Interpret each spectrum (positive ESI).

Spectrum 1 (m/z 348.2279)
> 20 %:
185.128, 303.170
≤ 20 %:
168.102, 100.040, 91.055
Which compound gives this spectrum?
Precursor loses C2H7N to 303.170. Ranked ion formulas (unconfirmed): C19H30N3O3+ (100% of fragment height). The first would be C19H29N3O3 as [M+H]+. Assuming C19H30N3O3+: assigned ions: 303.170 C17H23N2O3+, 185.128 C9H17N2O2+, 168.102 C9H14NO2+, 100.040 C4H6NO2+, 91.055 C7H7+. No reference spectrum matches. It comes off at 275 s.

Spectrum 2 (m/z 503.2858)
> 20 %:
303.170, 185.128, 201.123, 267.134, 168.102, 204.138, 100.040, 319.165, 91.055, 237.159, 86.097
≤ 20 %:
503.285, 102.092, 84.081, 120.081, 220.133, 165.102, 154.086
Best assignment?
By mass alone: 86.097 C5H12N+, 84.081 C5H10N+. No formula scored well. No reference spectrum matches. It comes off at 275 s.

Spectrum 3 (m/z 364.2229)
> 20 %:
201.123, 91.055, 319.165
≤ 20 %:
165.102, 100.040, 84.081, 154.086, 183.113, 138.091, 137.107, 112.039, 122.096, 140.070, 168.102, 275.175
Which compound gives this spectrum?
Ion formula probably C19H30N3O4+. (p = 0.69). It comes off at 278 s.
Peaks: 84.081 C5H10N+ | 91.055 C7H7+ | 100.040 C4H6NO2+ | 154.086 C8H12NO2+ | 165.102 C9H13N2O+ loss of C10H17NO3 | 183.113 C9H15N2O2+ loss of C10H15NO2 | 201.123 C9H17N2O3+ loss of C10H13NO | 319.165 C17H23N2O4+ loss of C2H7N

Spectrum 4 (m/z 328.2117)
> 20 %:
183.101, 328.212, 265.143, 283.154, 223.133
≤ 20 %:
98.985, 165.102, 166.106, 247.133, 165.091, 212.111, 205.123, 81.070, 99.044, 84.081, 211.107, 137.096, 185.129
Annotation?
Ion formula probably C17H30NO5+. The call may need more than this one scan. (p = 0.58). It comes off at 278 s.
Peaks: 81.070 C6H9+ | 84.081 C5H10N+ | 99.044 C5H7O2+ | 137.096 C9H13O+ loss of C8H17NO4 | 165.091 C10H13O2+ loss of C7H17NO3 | 166.106 C6H16NO4+ loss of C11H14O | 183.101 C10H15O3+ loss of C7H15NO2 | 223.133 C13H19O3+ loss of C4H11NO2 | 247.133 C15H19O3+ loss of C2H11NO2 | 265.143 C15H21O4+ loss of C2H9NO | 283.154 C15H23O5+ loss of C2H7N | 328.212 precursor

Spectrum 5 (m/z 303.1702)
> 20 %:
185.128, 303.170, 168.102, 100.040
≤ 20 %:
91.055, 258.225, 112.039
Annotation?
Ion C17H23N2O3+, likely [M+H]+ of C17H22N2O3; structure open. Likely class: Benzene and substituted derivatives. (p = 0.86). It comes off at 281 s.
Peaks: 91.055 C7H7+ | 100.040 C4H6NO2+ | 168.102 C9H14NO2+ loss of C8H9NO | 185.128 C9H17N2O2+ loss of C8H6O | 303.170 precursor
Chance of each structure for C17H22N2O3 [M+H]+: O=C(Cc1ccccc1)NCCCCCN1C(=O)CCC1=O (in silico): 23% | something else: 77%

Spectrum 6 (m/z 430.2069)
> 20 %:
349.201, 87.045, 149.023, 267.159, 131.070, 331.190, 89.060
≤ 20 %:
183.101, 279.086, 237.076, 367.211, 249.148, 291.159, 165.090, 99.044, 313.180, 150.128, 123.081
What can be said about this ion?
Ion C20H32NO9+, likely [M+NH4]+ of C20H28O9; structure open. Likely class: Benzene and substituted derivatives. A better scan would help confirm this. (p = 0.79). It comes off at 285 s.
Peaks: 87.045 C4H7O2+ | 89.060 C4H9O2+ | 99.044 C5H7O2+ | 123.081 C8H11O+ | 131.070 C6H11O3+ | 149.023 C8H5O3+ | 150.128 C10H16N+ | 165.090 C10H13O2+ | 183.101 C10H15O3+ | 237.076 C12H13O5+ loss of C8H19NO4 | 249.148 C15H21O3+ loss of C5H11NO6 | 267.159 C15H23O4+ loss of C5H9NO5 | 291.159 C17H23O4+ loss of C3H9NO5

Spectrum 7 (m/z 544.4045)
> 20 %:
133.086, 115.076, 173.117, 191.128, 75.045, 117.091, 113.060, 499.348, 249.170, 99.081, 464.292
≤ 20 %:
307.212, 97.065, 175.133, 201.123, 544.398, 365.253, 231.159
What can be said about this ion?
Ion C26H58NO10+, likely [M+NH4]+ of C26H54O10; structure open. (p = 0.86). It comes off at 286 s.
Peaks: 75.045 C3H7O2+ | 97.065 C6H9O+ | 99.081 C6H11O+ | 113.060 C6H9O2+ | 115.076 C6H11O2+ | 117.091 C6H13O2+ | 133.086 C6H13O3+ | 173.117 C9H17O3+ | 175.133 C9H19O3+ | 191.128 C9H19O4+ | 231.159 C12H23O4+ | 249.170 C12H25O5+ | 499.348 C24H51O10+ loss of C2H7N

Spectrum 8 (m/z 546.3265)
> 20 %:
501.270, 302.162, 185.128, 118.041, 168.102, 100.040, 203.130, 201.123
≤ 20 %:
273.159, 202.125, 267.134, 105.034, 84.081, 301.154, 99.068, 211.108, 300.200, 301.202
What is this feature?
Precursor loses C2H7N to 501.270. By mass alone: 84.081 C5H10N+. No formula scored well. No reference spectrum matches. It comes off at 291 s.

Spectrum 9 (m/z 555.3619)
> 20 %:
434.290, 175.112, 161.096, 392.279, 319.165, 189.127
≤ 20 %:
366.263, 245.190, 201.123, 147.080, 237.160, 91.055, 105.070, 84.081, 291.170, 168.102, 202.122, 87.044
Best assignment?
Ion formula probably C32H52NaO6+. This ion alone may not settle the call. (p = 0.59). It comes off at 295 s.
Peaks: 87.044 C4H7O2+ | 91.055 C7H7+ | 105.070 C8H9+ | 201.123 C12H18NaO+ | 291.170 C19H24NaO+

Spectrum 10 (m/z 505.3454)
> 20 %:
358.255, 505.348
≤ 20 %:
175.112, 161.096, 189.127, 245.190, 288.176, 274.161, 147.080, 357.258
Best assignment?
Ranked ion formulas (unconfirmed): C29H49N2O3S+ (100% of fragment height). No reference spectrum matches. It comes off at 295 s.

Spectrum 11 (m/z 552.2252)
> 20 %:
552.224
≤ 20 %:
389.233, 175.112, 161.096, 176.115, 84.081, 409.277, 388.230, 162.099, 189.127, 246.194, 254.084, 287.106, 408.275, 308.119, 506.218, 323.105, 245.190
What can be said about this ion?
Precursor loses CH2O2 to 506.218. By mass alone: 84.081 C5H10N+. No formula scored well. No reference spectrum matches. It comes off at 296 s.

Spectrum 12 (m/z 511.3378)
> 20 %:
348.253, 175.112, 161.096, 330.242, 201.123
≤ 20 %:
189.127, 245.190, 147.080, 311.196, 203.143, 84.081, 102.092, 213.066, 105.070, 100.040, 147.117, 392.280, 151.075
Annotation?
Ranked ion formulas (unconfirmed): C27H47N2O7+ (100% of fragment height). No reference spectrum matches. It comes off at 298 s.

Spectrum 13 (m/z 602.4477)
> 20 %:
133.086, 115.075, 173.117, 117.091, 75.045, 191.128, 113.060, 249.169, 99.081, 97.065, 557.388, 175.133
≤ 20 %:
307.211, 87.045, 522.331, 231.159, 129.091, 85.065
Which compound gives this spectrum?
Ion formula probably C29H64NO11+. (p = 0.53). It comes off at 300 s.
Peaks: 75.045 C3H7O2+ | 85.065 C5H9O+ | 87.045 C4H7O2+ | 97.065 C6H9O+ | 99.081 C6H11O+ | 113.060 C6H9O2+ | 115.075 C6H11O2+ | 117.091 C6H13O2+ | 129.091 C7H13O2+ | 133.086 C6H13O3+ | 173.117 C9H17O3+ | 175.133 C9H19O3+ | 191.128 C9H19O4+ | 231.159 C12H23O4+ | 249.169 C12H25O5+ | 307.211 C15H31O6+ | 557.388 C27H57O11+ loss of C2H7N

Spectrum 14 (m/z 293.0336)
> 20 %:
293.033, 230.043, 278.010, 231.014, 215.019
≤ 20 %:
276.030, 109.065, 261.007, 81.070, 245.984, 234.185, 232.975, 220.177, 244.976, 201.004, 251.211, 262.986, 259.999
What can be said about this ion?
Precursor loses CH4O to 261.007. Ranked ion formulas (unconfirmed): C11H9N4O4S+ (87% of fragment height); C10H13O8S+ (90% of fragment height). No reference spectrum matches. It comes off at 302 s.

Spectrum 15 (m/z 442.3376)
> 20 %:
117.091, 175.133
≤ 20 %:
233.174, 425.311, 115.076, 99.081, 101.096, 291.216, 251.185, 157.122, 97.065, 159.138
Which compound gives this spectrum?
Likely PPG (7), CC(O)COC(C)COC(C)COC(C)COC(C)COC(C)COC(C)CO (C21H44O8, [M+NH4]+). Likely class: Organooxygen compounds. (p = 0.76). It comes off at 305 s.
Peaks: 99.081 C6H11O+ | 115.076 C6H11O2+ | 117.091 C6H13O2+ | 175.133 C9H19O3+ | 233.174 C12H25O4+ | 425.311 C21H45O8+ loss of NH3
Chance of each structure for C21H44O8 [M+NH4]+: PPG (7), CC(O)COC(C)COC(C)COC(C)COC(C)COC(C)COC(C)CO: 76% | CC(O)COCC(C)OCC(C)OCC(C)OCC(C)OCC(C)OCC(C)O: 4% | something else: 20%

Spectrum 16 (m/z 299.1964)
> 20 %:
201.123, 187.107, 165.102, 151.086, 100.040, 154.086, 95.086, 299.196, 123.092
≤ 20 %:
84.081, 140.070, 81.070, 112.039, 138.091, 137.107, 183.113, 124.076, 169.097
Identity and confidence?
By mass alone: 84.081 C5H10N+. Ranked ion formulas (unconfirmed): C15H27N2O4+ (100% of fragment height). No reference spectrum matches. It comes off at 306 s.

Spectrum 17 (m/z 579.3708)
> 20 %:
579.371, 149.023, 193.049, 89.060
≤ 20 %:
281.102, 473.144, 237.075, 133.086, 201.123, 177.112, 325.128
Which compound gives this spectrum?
Ion C27H56NaO11+, likely [M+Na]+ of C27H56O11; structure open. This ion alone may not settle the call. (p = 0.83). It comes off at 309 s.
Peaks: 89.060 C4H9O2+ | 133.086 C6H13O3+ | 579.371 precursor

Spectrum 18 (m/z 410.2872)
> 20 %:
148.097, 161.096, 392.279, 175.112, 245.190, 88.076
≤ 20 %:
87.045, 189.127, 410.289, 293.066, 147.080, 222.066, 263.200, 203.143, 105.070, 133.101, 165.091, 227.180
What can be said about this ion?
Ion C23H40NO5+, likely [M+H]+ of C23H39NO5; structure open. (p = 0.83). It comes off at 310 s.
Peaks: 87.045 C4H7O2+ | 88.076 C4H10NO+ | 147.080 C10H11O+ | 148.097 C6H14NO3+ | 161.096 C11H13O+ | 175.112 C12H15O+ | 189.127 C13H17O+ | 245.190 C17H25O+ loss of C6H15NO4 | 392.279 C23H38NO4+ loss of H2O | 410.289 precursor

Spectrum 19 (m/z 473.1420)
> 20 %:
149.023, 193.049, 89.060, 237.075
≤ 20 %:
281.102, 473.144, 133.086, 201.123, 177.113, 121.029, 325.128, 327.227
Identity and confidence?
Ion formula probably C24H25O10+. Possibly formed in the source. (p = 0.81). It comes off at 311 s.
Peaks: 89.060 C4H9O2+ | 133.086 C6H13O3+ | 149.023 C8H5O3+ | 193.049 C10H9O4+ | 237.075 C12H13O5+ | 281.102 C14H17O6+ loss of C10H8O4 | 473.144 precursor

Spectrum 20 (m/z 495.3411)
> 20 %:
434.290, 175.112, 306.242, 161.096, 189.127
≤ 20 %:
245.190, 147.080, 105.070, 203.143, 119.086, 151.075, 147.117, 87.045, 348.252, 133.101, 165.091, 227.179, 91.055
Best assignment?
Ion formula probably C25H48N2NaO6+. This ion alone may not settle the call. (p = 0.64). It comes off at 312 s.
Peaks: 105.070 C8H9+ | 147.080 C10H11O+ | 434.290 C23H41NNaO5+ loss of C2H7NO

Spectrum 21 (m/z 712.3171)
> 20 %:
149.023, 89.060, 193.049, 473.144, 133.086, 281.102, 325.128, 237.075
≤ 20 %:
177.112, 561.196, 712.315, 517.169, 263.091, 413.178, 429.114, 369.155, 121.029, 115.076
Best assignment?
Ion formula probably C34H50NO15+. (p = 0.70). It comes off at 314 s.
Peaks: 89.060 C4H9O2+ | 133.086 C6H13O3+ | 149.023 C8H5O3+ | 177.112 C8H17O4+ | 193.049 C10H9O4+ | 237.075 C12H13O5+ | 281.102 C14H17O6+ | 325.128 C16H21O7+ | 712.315 precursor

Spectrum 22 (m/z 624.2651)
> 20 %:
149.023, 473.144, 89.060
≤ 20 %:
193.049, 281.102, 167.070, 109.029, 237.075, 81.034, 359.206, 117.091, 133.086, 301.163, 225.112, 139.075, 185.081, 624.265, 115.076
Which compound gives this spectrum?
Ion C30H42NO13+, likely [M+NH4]+ of C30H38O13; structure open. (p = 0.83). It comes off at 316 s.
Peaks: 81.034 C5H5O+ | 89.060 C4H9O2+ | 109.029 C6H5O2+ | 117.091 C6H13O2+ | 133.086 C6H13O3+ | 149.023 C8H5O3+ | 167.070 C9H11O3+ | 193.049 C10H9O4+ | 237.075 C12H13O5+ | 281.102 C14H17O6+ | 301.163 C15H25O6+ | 359.206 C18H31O7+ | 624.265 precursor

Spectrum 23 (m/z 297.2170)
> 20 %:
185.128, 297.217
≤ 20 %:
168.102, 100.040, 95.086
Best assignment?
Ion C16H29N2O3+, likely [M+H]+ of C16H28N2O3; structure open. (p = 0.73). It comes off at 316 s.
Peaks: 95.086 C7H11+ | 100.040 C4H6NO2+ loss of C12H23NO | 168.102 C9H14NO2+ loss of C7H15NO | 185.128 C9H17N2O2+ loss of C7H12O | 297.217 precursor

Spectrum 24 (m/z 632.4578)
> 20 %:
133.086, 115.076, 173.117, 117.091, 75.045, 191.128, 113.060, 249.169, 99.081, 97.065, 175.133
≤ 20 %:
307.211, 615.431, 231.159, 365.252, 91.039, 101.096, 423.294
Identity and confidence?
Tentatively CC(O)COC(C)COC(C)COC(COCC(C)OCC(C)OC(C)CO)COCC(C)OCC(C)OC(C)CO or a related isomer (C30H62O12, [M+NH4]+). (p = 0.51). It comes off at 317 s.
Peaks: 75.045 C3H7O2+ | 91.039 C3H7O3+ | 97.065 C6H9O+ | 99.081 C6H11O+ | 101.096 C6H13O+ | 113.060 C6H9O2+ | 115.076 C6H11O2+ | 117.091 C6H13O2+ | 133.086 C6H13O3+ | 173.117 C9H17O3+ | 175.133 C9H19O3+ | 191.128 C9H19O4+ | 231.159 C12H23O4+ | 249.169 C12H25O5+ | 307.211 C15H31O6+ | 615.431 C30H63O12+ loss of NH3

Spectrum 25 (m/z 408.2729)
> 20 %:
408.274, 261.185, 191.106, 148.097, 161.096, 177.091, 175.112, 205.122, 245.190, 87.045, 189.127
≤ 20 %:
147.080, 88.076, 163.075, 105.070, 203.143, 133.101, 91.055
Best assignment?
Ion formula probably C23H38NO5+. (p = 0.82). It comes off at 318 s.
Peaks: 87.045 C4H7O2+ | 88.076 C4H10NO+ | 91.055 C7H7+ | 105.070 C8H9+ | 133.101 C10H13+ | 147.080 C10H11O+ | 148.097 C6H14NO3+ | 161.096 C11H13O+ | 163.075 C10H11O2+ | 175.112 C12H15O+ | 177.091 C11H13O2+ | 189.127 C13H17O+ | 191.106 C12H15O2+ | 203.143 C14H19O+ | 205.122 C13H17O2+ | 245.190 C17H25O+ loss of C6H13NO4 | 261.185 C17H25O2+ loss of C6H13NO3 | 408.274 precursor

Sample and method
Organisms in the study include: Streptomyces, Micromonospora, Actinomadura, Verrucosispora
Mass spectrometer: Q Exactive
Strain: PTE-009
Material: bacterial culture crude extract
Method: Q Exactive, C18, positive mode
Extract: ethyl acetate
Medium: medium A1
Time: 7 days
Study: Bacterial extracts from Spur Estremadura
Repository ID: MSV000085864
